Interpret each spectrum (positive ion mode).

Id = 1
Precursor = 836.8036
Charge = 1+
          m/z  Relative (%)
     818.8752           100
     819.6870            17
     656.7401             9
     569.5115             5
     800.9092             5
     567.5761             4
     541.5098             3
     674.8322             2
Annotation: Ion formula C53H106NO5+; adduct and structure open. A better scan would help confirm this. Some main peaks are unassigned, so the spectrum may be mixed. Retention time: 25.0 min.

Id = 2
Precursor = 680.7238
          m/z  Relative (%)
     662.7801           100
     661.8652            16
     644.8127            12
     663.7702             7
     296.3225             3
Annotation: Likely inorganic or metal-containing ion. Retention time: 25.0 min.

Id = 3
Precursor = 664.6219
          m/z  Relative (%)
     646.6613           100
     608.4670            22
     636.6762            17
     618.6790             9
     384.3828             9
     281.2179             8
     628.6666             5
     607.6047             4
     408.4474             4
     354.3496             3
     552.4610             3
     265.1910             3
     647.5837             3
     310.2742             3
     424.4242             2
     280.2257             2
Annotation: Ion formula C42H82NO4+; adduct and structure open. A better scan would help confirm this. Some main peaks are unassigned, so the spectrum may be mixed. Retention time: 25.0 min.

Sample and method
Source given for the study: soil microbial community
Mass spectrometer: LTQ Orbitrap Velos Pro
Time: 180 min after wet-up
Treatment: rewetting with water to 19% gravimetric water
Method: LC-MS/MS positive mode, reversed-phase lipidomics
Material: arid grassland soil
Dataset: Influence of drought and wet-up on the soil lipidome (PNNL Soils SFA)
Tags: soil lipidomics, drought, wet-up
Accession: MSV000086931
